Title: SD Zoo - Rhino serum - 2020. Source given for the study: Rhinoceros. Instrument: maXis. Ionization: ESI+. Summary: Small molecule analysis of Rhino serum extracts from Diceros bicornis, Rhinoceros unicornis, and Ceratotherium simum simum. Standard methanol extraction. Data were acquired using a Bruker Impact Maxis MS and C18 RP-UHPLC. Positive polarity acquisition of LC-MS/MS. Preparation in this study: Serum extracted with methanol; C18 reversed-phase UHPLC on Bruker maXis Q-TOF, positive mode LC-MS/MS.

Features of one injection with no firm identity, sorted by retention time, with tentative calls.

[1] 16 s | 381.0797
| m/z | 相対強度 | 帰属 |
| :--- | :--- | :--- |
| 118.0865 | 7 |  |
| 203.0527 | 100 | C6H12NaO6+ |
| 205.0683 | 21 |  |
| 381.0785 | 15 | C15H18NaO10+ precursor |
-> Best ion formula, uncertain: C15H18NaO10+. Possibly formed in the source. (p = 0.89)

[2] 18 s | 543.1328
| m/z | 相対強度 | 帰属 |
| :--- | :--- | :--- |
| 145.0511 | 4 |  |
| 203.0508 | 3 |  |
| 245.0504 | 4 | C6H13O10+ |
| 363.0685 | 6 |  |
| 365.1056 | 19 | C12H22NaO11+ |
| 366.1083 | 3 |  |
| 381.0801 | 37 | C15H18NaO10+ |
| 382.0821 | 5 |  |
| 383.0834 | 3 |  |
| 543.1334 | 100 | C21H28NaO15+ precursor |
-> C21H28NaO15+; most likely C21H28O15 as [M+Na]+. No structure assigned. (p = 0.86)

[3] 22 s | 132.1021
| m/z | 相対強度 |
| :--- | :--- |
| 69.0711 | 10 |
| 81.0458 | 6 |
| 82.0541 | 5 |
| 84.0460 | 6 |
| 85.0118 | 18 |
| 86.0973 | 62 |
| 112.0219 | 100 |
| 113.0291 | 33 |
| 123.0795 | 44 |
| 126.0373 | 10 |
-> C6H14NO2+; most likely C6H13NO2 as [M+H]+. No structure assigned. Some main peaks are unassigned, so the spectrum may be mixed.

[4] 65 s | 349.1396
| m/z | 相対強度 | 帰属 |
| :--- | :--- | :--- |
| 118.0657 | 13 | C8H8N+ |
| 130.0654 | 37 | C9H8N+ |
| 132.0801 | 16 |  |
| 144.0813 | 44 | C10H10N+ |
| 146.0606 | 71 | C9H8NO+ |
| 156.0814 | 28 | C11H10N+ |
| 170.0587 | 13 | C8H10O4+• |
| 183.0920 | 12 | C12H11N2+ |
| 188.0713 | 100 | C11H10NO2+ |
| 229.0992 | 17 |  |
-> C17H21N2O6+; most likely C17H20N2O6 as [M+H]+. No structure assigned. (p = 0.77)

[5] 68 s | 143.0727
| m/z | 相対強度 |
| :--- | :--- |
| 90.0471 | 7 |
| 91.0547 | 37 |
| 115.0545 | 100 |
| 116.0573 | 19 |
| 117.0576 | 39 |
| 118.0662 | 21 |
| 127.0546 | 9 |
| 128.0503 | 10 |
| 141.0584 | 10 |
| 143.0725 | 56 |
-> Low-mass fragments fit 128.0503 C9H6N+, 127.0546 C10H7+, 115.0545 C9H7+, 91.0547 C7H7+.

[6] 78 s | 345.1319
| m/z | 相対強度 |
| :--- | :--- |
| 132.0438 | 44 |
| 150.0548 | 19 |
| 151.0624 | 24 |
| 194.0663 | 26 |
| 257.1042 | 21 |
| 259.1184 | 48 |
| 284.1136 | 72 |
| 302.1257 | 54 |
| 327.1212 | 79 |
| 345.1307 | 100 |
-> Precursor loses H2O to 327.1212, HNCO to 302.1257. Low-mass fragments fit 151.0624 C6H7N4O+.

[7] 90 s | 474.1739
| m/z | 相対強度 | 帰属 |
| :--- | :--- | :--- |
| 132.0450 | 6 | C8H6NO+ |
| 259.1199 | 9 | C13H15N4O2+ |
| 284.1143 | 13 |  |
| 302.1235 | 12 | C13H20NO7+ |
| 327.1201 | 58 |  |
| 328.1220 | 12 |  |
| 345.1311 | 100 | C15H17N6O4+ |
| 346.1336 | 23 |  |
-> Likely Folinic acid, Nc1nc(=O)c2c([nH]1)NCC(CNc1ccc(C(=O)NC(CCC(=O)O)C(=O)O)cc1)N2C=O (C20H23N7O7, [M+H]+). Class: Carboxylic acids and derivatives. (p = 0.75).
Ranked candidates for C20H23N7O7 [M+H]+: Folinic acid, Nc1nc(=O)c2c([nH]1)NCC(CNc1ccc(C(=O)NC(CCC(=O)O)C(=O)O)cc1)N2C=O 75% | CN1C(=O)c2nc(N)nc(=O)n2CC1CNc1ccc(C(=O)NC(CCC(=O)O)C(=O)O)cc1 5% | 10-Formyltetrahydrofolate, Nc1nc2c(c(=O)[nH]1)NC(CN(C=O)c1ccc(C(=O)NC(CCC(=O)O)C(=O)O)cc1)CN2 3% | something else 17%

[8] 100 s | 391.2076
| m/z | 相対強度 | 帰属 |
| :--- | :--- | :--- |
| 116.0712 | 15 | C5H10NO2+ |
| 128.1077 | 13 | C7H14NO+ |
| 150.0921 | 15 | C9H12NO+ |
| 164.1076 | 14 | C10H14NO+ |
| 212.1280 | 25 | C11H18NO3+ |
| 216.1245 | 28 | C10H18NO4+ |
| 230.1388 | 100 | C11H20NO4+ |
| 307.1658 | 34 | C16H23N2O4+ loss of CH8O4 |
| 309.1794 | 22 |  |
| 355.1874 | 17 | C17H27N2O6+ loss of 2 H2O |
-> C17H31N2O8+; most likely C17H30N2O8 as [M+H]+. No structure assigned. Class: Carboxylic acids and derivatives. (p = 0.89).
Ranked candidates for C17H30N2O8 [M+H]+: CC(C)CC(NCC(=O)C(O)C(O)C(O)CO)C(=O)N1CCCC1C(=O)O (in silico) 17% | CCC(C)C(NCC(=O)C(O)C(O)C(O)CO)C(=O)N1CCCC1C(=O)O (in silico) 3% | something else 80%

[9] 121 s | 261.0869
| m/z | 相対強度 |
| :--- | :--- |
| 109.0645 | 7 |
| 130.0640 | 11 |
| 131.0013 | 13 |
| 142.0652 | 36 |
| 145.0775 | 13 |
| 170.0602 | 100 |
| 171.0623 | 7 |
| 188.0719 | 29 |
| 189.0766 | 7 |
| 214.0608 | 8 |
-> Low-mass fragments fit 142.0652 C10H8N+. Candidate ion formulas, none certain: C13H13N2O4+, score 0.39.

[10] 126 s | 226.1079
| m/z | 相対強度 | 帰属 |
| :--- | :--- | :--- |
| 124.0780 | 6 |  |
| 126.0555 | 100 | C6H8NO2+ |
| 137.0620 | 8 |  |
| 138.0576 | 6 |  |
| 148.0520 | 23 | C9H8O2+• |
| 162.0555 | 6 | C9H8NO2+ loss of C2H8O2 |
| 167.0692 | 17 |  |
| 181.0854 | 32 |  |
| 182.0916 | 9 |  |
| 226.1094 | 16 | C11H16NO4+ precursor |
-> Best ion formula, uncertain: C11H16NO4+. This scan alone may not settle the call. (p = 0.82)

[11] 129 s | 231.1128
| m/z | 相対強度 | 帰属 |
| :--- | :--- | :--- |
| 130.0641 | 14 |  |
| 143.0736 | 41 | C10H9N+• |
| 144.0788 | 11 |  |
| 146.0603 | 11 | C9H8NO+ loss of C4H7NO |
| 155.0807 | 9 |  |
| 156.0804 | 11 | C11H10N+ loss of C2H5NO2 |
| 158.0963 | 100 | C11H12N+ loss of C2H3NO2 |
| 159.0998 | 11 |  |
| 167.0727 | 12 | C12H9N+• |
| 168.0804 | 36 | C12H10N+ loss of CH5NO2 |
-> Likely Tetrahydroharman-3-carboxylic acid, CC1NC(C(=O)O)Cc2c1[nH]c1ccccc21 (C13H14N2O2, [M+H]+). Class: Harmala alkaloids. This scan alone may not settle the call. (p = 0.80).
Ranked candidates for C13H14N2O2 [M+H]+: Tetrahydroharman-3-carboxylic acid, CC1NC(C(=O)O)Cc2c1[nH]c1ccccc21 80% | something else 20%

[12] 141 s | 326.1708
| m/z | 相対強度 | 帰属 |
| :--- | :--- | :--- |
| 95.0597 | 9 |  |
| 119.0492 | 10 | C8H7O+ |
| 128.0750 | 10 |  |
| 147.0449 | 37 | C9H7O2+ |
| 148.0422 | 15 |  |
| 165.0561 | 14 | C9H9O3+ |
| 262.1518 | 9 |  |
| 280.1667 | 100 | C14H22N3O3+ loss of CH2O2 |
| 281.1665 | 10 |  |
| 326.1700 | 13 | C15H24N3O5+ precursor |
-> C15H24N3O5+; most likely C15H23N3O5 as [M+H]+. No structure assigned. This scan alone may not settle the call. (p = 0.72)

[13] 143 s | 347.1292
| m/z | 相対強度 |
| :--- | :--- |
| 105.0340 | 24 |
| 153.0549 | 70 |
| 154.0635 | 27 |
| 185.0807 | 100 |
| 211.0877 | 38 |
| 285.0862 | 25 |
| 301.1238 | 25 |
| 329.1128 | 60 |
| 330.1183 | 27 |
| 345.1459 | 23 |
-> Precursor loses CH2O2 to 301.1238. Low-mass fragments fit 153.0549 C8H9O3+.

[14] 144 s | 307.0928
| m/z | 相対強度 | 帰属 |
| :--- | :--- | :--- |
| 105.0339 | 8 | C7H5O+ |
| 130.0656 | 49 | C9H8N+ |
| 132.0449 | 18 | C8H6NO+ |
| 154.0851 | 7 |  |
| 157.0764 | 56 | C10H9N2+ |
| 158.0606 | 72 | C10H8NO+ |
| 159.0639 | 7 |  |
| 175.0874 | 35 | C10H11N2O+ |
| 203.0822 | 11 | C11H11N2O2+ |
| 305.1566 | 100 |  |
-> C14H15N2O6+; most likely C14H14N2O6 as [M+H]+. No structure assigned. This scan alone may not settle the call. (p = 0.91)

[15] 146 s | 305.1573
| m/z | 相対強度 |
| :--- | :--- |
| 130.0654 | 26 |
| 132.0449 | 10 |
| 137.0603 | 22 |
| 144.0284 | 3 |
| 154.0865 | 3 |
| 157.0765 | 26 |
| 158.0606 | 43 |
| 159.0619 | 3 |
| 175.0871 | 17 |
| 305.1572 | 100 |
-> Low-mass fragments fit 154.0865 C8H12NO2+, 137.0603 C8H9O2+.

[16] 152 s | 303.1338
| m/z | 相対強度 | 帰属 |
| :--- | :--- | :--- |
| 195.0920 | 100 | C13H11N2+ |
| 196.0956 | 15 |  |
| 206.0842 | 4 |  |
| 207.0909 | 11 |  |
| 225.1013 | 4 |  |
| 285.1227 | 24 |  |
| 286.1266 | 5 |  |
-> [M+H]+ of C16H18N2O4; best candidate, uncertain: Aspergillspin B, OCC(O)C(O)CC(O)c1nccc2c1[nH]c1ccccc12. Class: Harmala alkaloids. (p = 0.63).
Ranked candidates for C16H18N2O4 [M+H]+: Aspergillspin B, OCC(O)C(O)CC(O)c1nccc2c1[nH]c1ccccc12 63% | something else 37%

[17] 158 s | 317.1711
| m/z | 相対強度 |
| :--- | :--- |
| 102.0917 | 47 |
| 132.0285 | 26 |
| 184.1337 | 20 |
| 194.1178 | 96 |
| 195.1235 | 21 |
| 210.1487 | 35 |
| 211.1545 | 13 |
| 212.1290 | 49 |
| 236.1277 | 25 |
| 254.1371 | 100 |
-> Low-mass fragments fit 102.0917 C5H12NO+.

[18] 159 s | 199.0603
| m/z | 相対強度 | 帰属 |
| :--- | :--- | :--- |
| 95.0497 | 13 | C6H7O+ |
| 97.0286 | 15 | C5H5O2+ |
| 107.0133 | 7 |  |
| 123.0455 | 4 |  |
| 125.0237 | 57 | C6H5O3+ loss of C3H6O2 |
| 138.0319 | 6 |  |
| 140.0466 | 100 | C7H8O3+• |
| 141.0498 | 8 |  |
| 151.0388 | 10 | C8H7O3+ loss of CH4O2 |
| 181.0497 | 12 | C9H9O4+ loss of H2O |
-> Likely Syringic acid, COc1cc(C(=O)O)cc(OC)c1O (C9H10O5, [M+H]+). Class: Benzene and substituted derivatives. (p = 0.72).
Ranked candidates for C9H10O5 [M+H]+: Syringic acid, COc1cc(C(=O)O)cc(OC)c1O 72% | something else 28%

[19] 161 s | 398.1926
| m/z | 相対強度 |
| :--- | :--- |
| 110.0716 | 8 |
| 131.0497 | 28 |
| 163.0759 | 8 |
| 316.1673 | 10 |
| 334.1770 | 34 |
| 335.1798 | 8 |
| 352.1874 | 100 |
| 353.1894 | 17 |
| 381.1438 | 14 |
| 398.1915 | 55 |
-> Precursor loses CH2O2 to 352.1874, CH2O2 + H2O to 334.1770. Candidate ion formulas, none certain: C18H28N3O7+, score 0.91. If right, neutral C18H27N3O7, [M+H]+. Assuming C18H28N3O7+: peaks explained: 352.1874 C17H26N3O5+, 334.1770 C17H24N3O4+, 316.1673 C17H22N3O3+, 163.0759 C10H11O2+, 131.0497 C9H7O+, 110.0716 C5H8N3+.

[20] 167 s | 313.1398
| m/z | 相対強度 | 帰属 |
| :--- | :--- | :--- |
| 164.1074 | 42 | C10H14NO+ |
| 180.1020 | 14 | C10H14NO2+ |
| 208.0968 | 95 | C11H14NO3+ |
| 210.1128 | 24 | C11H16NO3+ |
| 235.1077 | 17 | C12H15N2O3+ loss of C2H6O3 |
| 236.0921 | 100 | C12H14NO4+ loss of C2H7NO2 |
| 237.0956 | 14 |  |
| 250.1068 | 22 |  |
| 260.0913 | 37 |  |
| 278.1010 | 31 |  |
-> C14H21N2O6+; most likely C14H20N2O6 as [M+H]+. No structure assigned. (p = 0.75)

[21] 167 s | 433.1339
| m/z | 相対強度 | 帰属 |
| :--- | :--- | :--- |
| 85.0286 | 6 | C4H5O2+ |
| 127.0390 | 100 | C6H7O3+ |
| 128.0424 | 7 |  |
| 129.1021 | 6 |  |
| 131.0508 | 5 |  |
| 145.0266 | 6 |  |
| 151.0377 | 9 |  |
| 177.0569 | 7 |  |
| 209.0776 | 12 |  |
| 431.1824 | 26 |  |
-> C18H25O12+; most likely C18H24O12 as [M+H]+. No structure assigned. (p = 0.86).
Ranked candidates for C18H24O12 [M+H]+: Licoagroside B, Cc1occc(=O)c1OC1OC(COC(=O)CC(C)(O)CC(=O)O)C(O)C(O)C1O 10% | something else 90%

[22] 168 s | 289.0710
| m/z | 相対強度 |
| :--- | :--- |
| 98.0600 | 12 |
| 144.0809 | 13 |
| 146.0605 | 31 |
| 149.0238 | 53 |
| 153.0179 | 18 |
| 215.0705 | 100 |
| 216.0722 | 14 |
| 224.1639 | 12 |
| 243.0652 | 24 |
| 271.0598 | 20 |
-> Precursor loses CH2O2 to 243.0652, C2H2O3 to 215.0705. Low-mass fragments fit 98.0600 C5H8NO+.

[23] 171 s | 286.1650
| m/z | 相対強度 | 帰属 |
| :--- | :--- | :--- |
| 98.0605 | 6 | C5H8NO+ |
| 126.0555 | 14 | C6H8NO2+ |
| 128.0711 | 11 | C6H10NO2+ |
| 144.0660 | 49 | C6H10NO3+ |
| 154.0506 | 7 | C7H8NO3+ |
| 172.0607 | 100 | C7H10NO4+ |
| 173.0644 | 8 |  |
| 209.1071 | 9 |  |
| 240.1582 | 8 |  |
| 269.1281 | 18 |  |
-> Best ion formula, uncertain: C14H24NO5+. (p = 0.75)

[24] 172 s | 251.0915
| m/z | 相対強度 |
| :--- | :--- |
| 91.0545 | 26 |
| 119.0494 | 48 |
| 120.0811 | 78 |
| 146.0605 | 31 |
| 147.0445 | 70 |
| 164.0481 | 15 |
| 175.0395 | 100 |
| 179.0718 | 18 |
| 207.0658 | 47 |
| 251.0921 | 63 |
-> Precursor loses C5H8O4 to 119.0494. Low-mass fragments fit 120.0811 C8H10N+, 91.0545 C7H7+.

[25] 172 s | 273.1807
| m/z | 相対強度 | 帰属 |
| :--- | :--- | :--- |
| 86.0609 | 16 | C4H8NO+ |
| 87.0458 | 9 |  |
| 114.0551 | 100 | C5H8NO2+ |
| 130.0655 | 11 | C9H8N+ |
| 142.0497 | 23 | C6H8NO3+ |
| 160.0609 | 14 | C6H10NO4+ |
| 182.1543 | 12 | C11H20NO+ loss of C2H5NO3 |
| 210.1496 | 9 | C12H20NO2+ loss of CH5NO2 |
| 219.1501 | 12 | C13H19N2O+ loss of 3 H2O |
| 273.1826 | 19 | C13H25N2O4+ precursor |
-> Best ion formula, uncertain: C13H25N2O4+. (p = 0.85)

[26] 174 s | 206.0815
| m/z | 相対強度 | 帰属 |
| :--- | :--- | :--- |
| 91.0553 | 29 | C7H7+ |
| 103.0547 | 65 | C8H7+ |
| 117.0582 | 17 | C8H7N+• |
| 118.0653 | 89 | C8H8N+ (*c1c[nH]c2ccccc12) |
| 120.0813 | 100 | C8H10N+ loss of C3H2O3 |
| 130.0655 | 66 | C9H8N+ indolylmethyl (quinolinium) |
| 132.0800 | 17 |  |
| 142.0653 | 16 | C10H8N+ loss of CH2O2 + H2O |
| 146.0602 | 34 | C9H8NO+ loss of C2H4O2 |
| 170.0606 | 29 | C11H8NO+ loss of 2 H2O |
-> Likely Indolelactic acid, O=C(O)C(O)Cc1c[nH]c2ccccc12 (C11H11NO3, [M+H]+). Class: Indoles and derivatives. (p = 0.83).
Ranked candidates for C11H11NO3 [M+H]+: Indolelactic acid, O=C(O)C(O)Cc1c[nH]c2ccccc12 83% | something else 17%

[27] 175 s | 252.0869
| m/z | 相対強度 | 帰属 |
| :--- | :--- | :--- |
| 103.0547 | 13 | C8H7+ |
| 118.0654 | 13 | C8H8N+ |
| 120.0812 | 100 | C8H10N+ |
| 121.0845 | 11 |  |
| 128.0498 | 6 | C9H6N+ |
| 146.0604 | 32 | C9H8NO+ |
| 188.0702 | 9 |  |
| 206.0815 | 5 | C11H12NO3+ loss of CH2O2 |
-> [M+H]+ of C12H13NO5; best candidate, uncertain: n-carboxyacetyl-d-phenylalanine, O=C(O)CC(=O)NC(Cc1ccccc1)C(=O)O. (p = 0.52).
Ranked candidates for C12H13NO5 [M+H]+: n-carboxyacetyl-d-phenylalanine, O=C(O)CC(=O)NC(Cc1ccccc1)C(=O)O 52% | something else 48%

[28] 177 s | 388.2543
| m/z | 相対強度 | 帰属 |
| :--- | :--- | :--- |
| 89.0605 | 88 | C4H9O2+ (*CCOCCO) |
| 105.0339 | 22 | C7H5O+ |
| 109.0652 | 14 | C7H9O+ |
| 133.0861 | 100 | C6H13O3+ (*CCOCCOCCO) |
| 137.0970 | 22 | C9H13O+ |
| 147.1176 | 17 | C11H15+ |
| 173.1342 | 16 |  |
| 177.1122 | 24 | C8H17O4+ (*CCOCCOCCOCCO) |
| 209.1517 | 13 |  |
| 228.0635 | 18 |  |
-> Likely Octaethylene glycol, OCCOCCOCCOCCOCCOCCOCCOCCO (C16H34O9, [M+NH4]+). (p = 0.81).
Ranked candidates for C16H34O9 [M+NH4]+: Octaethylene glycol, OCCOCCOCCOCCOCCOCCOCCOCCO 81% | something else 19%

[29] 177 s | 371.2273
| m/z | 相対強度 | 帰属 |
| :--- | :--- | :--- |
| 89.0599 | 21 | C4H9O2+ |
| 105.0339 | 100 | C7H5O+ |
| 107.0500 | 10 | C7H7O+ |
| 133.1020 | 12 | C10H13+ |
| 137.0600 | 15 | C8H9O2+ |
| 141.0188 | 16 | C6H5O4+ |
| 167.0713 | 17 | C9H11O3+ |
| 177.0549 | 11 | C10H9O3+ |
| 179.0713 | 30 | C10H11O3+ |
| 190.0641 | 10 |  |
-> Best ion formula, uncertain: C16H35O9+. This ion alone may not settle the call. (p = 0.73)

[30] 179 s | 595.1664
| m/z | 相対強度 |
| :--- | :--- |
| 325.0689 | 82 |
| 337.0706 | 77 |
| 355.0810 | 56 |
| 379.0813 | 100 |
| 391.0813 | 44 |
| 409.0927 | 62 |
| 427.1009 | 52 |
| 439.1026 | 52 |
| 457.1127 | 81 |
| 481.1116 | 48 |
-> Composition C27H31O15+; not identified further. This scan alone may not settle the call.

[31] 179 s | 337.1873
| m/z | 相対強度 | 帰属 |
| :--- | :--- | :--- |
| 119.0493 | 10 | C8H7O+ |
| 136.0758 | 5 | C8H10NO+ |
| 145.0278 | 8 |  |
| 147.0452 | 21 | C9H7O2+ |
| 175.0388 | 55 | C10H7O3+ |
| 176.0432 | 6 |  |
| 177.0556 | 13 | C10H9O3+ |
| 207.0654 | 100 | C11H11O4+ |
| 208.0684 | 14 |  |
| 337.1865 | 12 | C16H25N4O4+ precursor |
-> [M+H]+ of C16H24N4O4; best candidate, uncertain: Sinapoylagmatine, COc1cc(C=CC(=O)NCCCCN=C(N)N)cc(OC)c1O. Class: Cinnamic acids and derivatives. (p = 0.64).
Ranked candidates for C16H24N4O4 [M+H]+: Sinapoylagmatine, COc1cc(C=CC(=O)NCCCCN=C(N)N)cc(OC)c1O 64% | something else 36%

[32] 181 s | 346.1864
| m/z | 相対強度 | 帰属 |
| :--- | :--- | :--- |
| 114.0551 | 100 | C5H8NO2+ |
| 118.0861 | 25 | C5H12NO2+ |
| 128.0702 | 16 | C6H10NO2+ |
| 137.0588 | 33 |  |
| 142.0508 | 42 | C6H8NO3+ |
| 147.0455 | 15 | C9H7O2+ |
| 160.0589 | 29 |  |
| 172.0422 | 13 |  |
| 187.1473 | 12 |  |
| 346.1852 | 12 | C16H28NO7+ precursor |
-> Best ion formula, uncertain: C16H28NO7+. (p = 0.54)

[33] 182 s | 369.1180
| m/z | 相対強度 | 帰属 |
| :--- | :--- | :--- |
| 91.0548 | 71 | C7H7+ |
| 113.0241 | 18 | C5H5O3+ |
| 117.0346 | 16 | C8H5O+ |
| 137.0594 | 10 | C8H9O2+ |
| 141.0191 | 17 | C6H5O4+ |
| 145.0287 | 52 | C9H5O2+ |
| 175.0391 | 13 | C10H7O3+ |
| 177.0563 | 100 |  |
| 193.0863 | 20 | C11H13O3+ |
| 207.0643 | 12 |  |
-> C17H21O9+; most likely C17H20O9 as [M+H]+. No structure assigned. (p = 0.94).
Ranked candidates for C17H20O9 [M+H]+: 3-O-Feruloylquinic acid, COc1cc(C=CC(=O)OC2CC(O)(C(=O)O)CC(O)C2O)ccc1O 5% | 4-Feruloylquinic acid, COc1cc(C=CC(=O)OC2C(O)CC(O)(C(=O)O)CC2O)ccc1O 5% | something else 90%

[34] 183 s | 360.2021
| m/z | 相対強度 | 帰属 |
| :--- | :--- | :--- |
| 82.0655 | 11 | C5H8N+ |
| 127.0411 | 10 | C9H5N+• |
| 128.0712 | 100 | C6H10NO2+ |
| 144.0670 | 15 |  |
| 146.0819 | 17 | C6H12NO3+ |
| 172.0610 | 49 | C7H10NO4+ |
| 174.0759 | 67 | C7H12NO4+ |
| 299.1031 | 10 |  |
| 314.1962 | 11 | C16H28NO5+ loss of CH2O2 |
| 343.1319 | 11 |  |
-> C17H30NO7+; most likely C17H29NO7 as [M+H]+. No structure assigned. (p = 0.72)
